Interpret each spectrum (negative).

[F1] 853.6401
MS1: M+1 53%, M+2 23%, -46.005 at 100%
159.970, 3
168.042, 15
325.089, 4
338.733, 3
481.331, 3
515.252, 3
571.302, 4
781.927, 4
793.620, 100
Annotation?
Best ion formula, uncertain: C48H90N2O8P-. A better scan would help confirm this. Observed at 462 s. Energy setting: 35.
Fragment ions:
168.042 = C4H11NO4P-
793.620 = C46H86N2O6P- (loss of C2H4O2)

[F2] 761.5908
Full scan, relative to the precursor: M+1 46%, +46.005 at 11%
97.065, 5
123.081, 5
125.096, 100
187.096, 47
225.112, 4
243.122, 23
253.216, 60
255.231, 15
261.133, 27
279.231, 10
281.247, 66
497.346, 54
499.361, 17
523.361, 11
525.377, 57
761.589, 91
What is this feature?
Best ion formula, uncertain: C46H81O8-. Observed at 463 s. Energy setting: 35.
Fragment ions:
97.065 = C6H9O-
123.081 = C8H11O-
125.096 = C8H13O-
187.096 = C9H15O4-
243.122 = C12H19O5-
253.216 = C16H29O2-
255.231 = C16H31O2-
261.133 = C12H21O6-
279.231 = C18H31O2-
281.247 = C18H33O2-
497.346 = C28H49O7-
499.361 = C28H51O7-
523.361 = C30H51O7-
525.377 = C30H53O7-
761.589 = C46H81O8- precursor

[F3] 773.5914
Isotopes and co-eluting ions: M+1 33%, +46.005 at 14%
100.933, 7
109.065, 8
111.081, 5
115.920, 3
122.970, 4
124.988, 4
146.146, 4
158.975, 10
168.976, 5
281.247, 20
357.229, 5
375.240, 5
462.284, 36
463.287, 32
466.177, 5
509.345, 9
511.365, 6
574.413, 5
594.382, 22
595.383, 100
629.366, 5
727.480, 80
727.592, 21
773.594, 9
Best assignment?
The ion is C43H82NO10-. What was isolated is the M+1 isotope of that ion. Observed at 464 s. Energy setting: 35.

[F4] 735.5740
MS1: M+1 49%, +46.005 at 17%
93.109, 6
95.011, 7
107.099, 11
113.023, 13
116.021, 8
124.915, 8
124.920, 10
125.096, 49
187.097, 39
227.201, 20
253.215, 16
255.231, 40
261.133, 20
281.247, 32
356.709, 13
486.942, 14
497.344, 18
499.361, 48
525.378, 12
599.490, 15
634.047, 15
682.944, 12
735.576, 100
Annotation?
C44H79O8-; most likely C44H80O8 as [M-H]-. No structure assigned. Class: Glycerolipids. Observed at 464 s. Energy setting: 35.
Fragment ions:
113.023 = C5H5O3-
125.096 = C8H13O-
187.097 = C9H15O4-
227.201 = C14H27O2-
253.215 = C16H29O2-
255.231 = C16H31O2-
261.133 = C12H21O6-
281.247 = C18H33O2-
497.344 = C28H49O7-
499.361 = C28H51O7-
525.378 = C30H53O7-
599.490 = C35H67O7-
735.576 = C44H79O8- precursor

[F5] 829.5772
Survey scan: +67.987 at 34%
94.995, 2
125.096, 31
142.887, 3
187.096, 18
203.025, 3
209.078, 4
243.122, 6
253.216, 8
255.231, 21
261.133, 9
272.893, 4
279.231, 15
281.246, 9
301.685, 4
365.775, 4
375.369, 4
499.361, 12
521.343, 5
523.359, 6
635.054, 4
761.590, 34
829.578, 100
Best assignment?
Best ion formula, uncertain: C47H82NaO10-. Observed at 465 s. Energy setting: 35.
Fragment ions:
125.096 = C8H13O-
187.096 = C9H15O4-
209.078 = C9H14NaO4-
255.231 = C16H31O2-
829.578 = C47H82NaO10- precursor

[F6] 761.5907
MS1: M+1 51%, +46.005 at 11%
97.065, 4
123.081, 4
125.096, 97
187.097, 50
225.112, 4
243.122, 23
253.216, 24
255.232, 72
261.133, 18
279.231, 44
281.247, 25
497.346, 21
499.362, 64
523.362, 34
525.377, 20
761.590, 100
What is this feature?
Best ion formula, uncertain: C46H81O8-. Observed at 465 s. Energy setting: 35.
Fragment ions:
97.065 = C6H9O-
125.096 = C8H13O-
187.097 = C9H15O4-
225.112 = C12H17O4-
243.122 = C12H19O5-
253.216 = C16H29O2-
255.232 = C16H31O2-
261.133 = C12H21O6-
279.231 = C18H31O2-
281.247 = C18H33O2-
497.346 = C28H49O7-
499.362 = C28H51O7-
523.362 = C30H51O7-
525.377 = C30H53O7-
761.590 = C46H81O8- precursor

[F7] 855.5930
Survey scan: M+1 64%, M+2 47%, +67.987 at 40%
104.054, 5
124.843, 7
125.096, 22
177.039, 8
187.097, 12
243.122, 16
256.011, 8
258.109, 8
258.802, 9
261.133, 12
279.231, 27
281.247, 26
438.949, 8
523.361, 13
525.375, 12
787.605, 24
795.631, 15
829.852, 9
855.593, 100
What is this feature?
Best ion formula, uncertain: C49H84NaO10-. Observed at 465 s. Energy setting: 35.
Fragment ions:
125.096 = C8H13O-
187.097 = C9H15O4-
855.593 = C49H84NaO10- precursor

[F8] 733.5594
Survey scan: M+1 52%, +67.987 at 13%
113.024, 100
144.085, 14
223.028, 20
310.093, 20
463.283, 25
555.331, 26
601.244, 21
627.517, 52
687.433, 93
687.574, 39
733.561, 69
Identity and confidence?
Best ion formula, uncertain: C44H77O8-. A better scan would help confirm this. Some main peaks are unassigned, so the spectrum may be mixed. Observed at 466 s. Energy setting: 35.

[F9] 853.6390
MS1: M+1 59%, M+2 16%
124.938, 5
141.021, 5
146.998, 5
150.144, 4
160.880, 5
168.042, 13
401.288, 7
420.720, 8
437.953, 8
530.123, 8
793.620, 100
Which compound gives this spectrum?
Tentatively the lipid PE-Cer 44:4;O2 (C46H87N2O6P, [M+CH3COO]-). A better scan would help confirm this. Observed at 466 s. Energy setting: 35.
Fragment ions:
168.042 = C4H11NO4P-
793.620 = C46H86N2O6P- (loss of C2H4O2)

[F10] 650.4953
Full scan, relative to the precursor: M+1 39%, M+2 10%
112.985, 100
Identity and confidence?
Tentatively the lipid Cer 34:1;O2 (C34H67NO3, [M+CF3COO]-). Another ion of the same compound would help confirm this. Observed at 466 s. Energy setting: 35.
Fragment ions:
112.985 = C2F3O2-

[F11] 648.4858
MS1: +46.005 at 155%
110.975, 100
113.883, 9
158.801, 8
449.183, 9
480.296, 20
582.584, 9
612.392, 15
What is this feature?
Formula candidates: C35H70NO7S- (score 0.32, explains 48%). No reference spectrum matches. Observed at 467 s. Energy setting: 35.

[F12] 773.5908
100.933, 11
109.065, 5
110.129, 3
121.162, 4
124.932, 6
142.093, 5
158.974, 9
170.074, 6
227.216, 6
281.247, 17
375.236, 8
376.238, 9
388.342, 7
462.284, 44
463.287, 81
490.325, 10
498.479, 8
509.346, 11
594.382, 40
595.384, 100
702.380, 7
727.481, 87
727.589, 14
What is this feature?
Best ion formula, uncertain: C43H82NO10-. What was isolated is the M+1 isotope of that ion. The spectrum may be mixed. Observed at 467 s. Energy setting: 35.

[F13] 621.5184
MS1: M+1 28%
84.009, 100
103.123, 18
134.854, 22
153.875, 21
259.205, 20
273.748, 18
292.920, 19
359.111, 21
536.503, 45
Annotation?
Formula candidates: C37H69N2O5- (score 0.16, explains 53%). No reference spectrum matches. Observed at 468 s. Energy setting: 35.

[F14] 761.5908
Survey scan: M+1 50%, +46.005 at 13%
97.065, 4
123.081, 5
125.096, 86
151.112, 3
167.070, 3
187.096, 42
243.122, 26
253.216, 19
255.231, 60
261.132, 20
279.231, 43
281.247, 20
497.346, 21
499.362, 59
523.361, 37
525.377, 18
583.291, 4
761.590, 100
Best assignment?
Best ion formula, uncertain: C46H81O8-. Observed at 468 s. Energy setting: 35.
Fragment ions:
97.065 = C6H9O-
123.081 = C8H11O-
125.096 = C8H13O-
187.096 = C9H15O4-
243.122 = C12H19O5-
253.216 = C16H29O2-
255.231 = C16H31O2-
261.132 = C12H21O6-
279.231 = C18H31O2-
281.247 = C18H33O2-
497.346 = C28H49O7-
499.362 = C28H51O7-
523.361 = C30H51O7-
525.377 = C30H53O7-
761.590 = C46H81O8- precursor

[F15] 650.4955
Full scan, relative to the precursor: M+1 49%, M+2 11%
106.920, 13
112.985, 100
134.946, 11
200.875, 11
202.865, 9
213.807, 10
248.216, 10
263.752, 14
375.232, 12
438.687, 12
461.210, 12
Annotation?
Best ion formula, uncertain: C36H69NNaO7-. Another ion of the same compound would help confirm this. Observed at 469 s. Energy setting: 35.
Fragment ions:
112.985 = C2H2NaO4-
375.232 = C17H36NaO7-

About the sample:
Species: Homo sapiens
Instrument: Obitrap ID-X Tribrid
Decomposition stage: Fresh
Clinical group: deceased body donor
Method: HILIC, negative ESI, metabolomics
Time: 2-10 days (fresh, pre-placement)
Material: tibial bone
Title: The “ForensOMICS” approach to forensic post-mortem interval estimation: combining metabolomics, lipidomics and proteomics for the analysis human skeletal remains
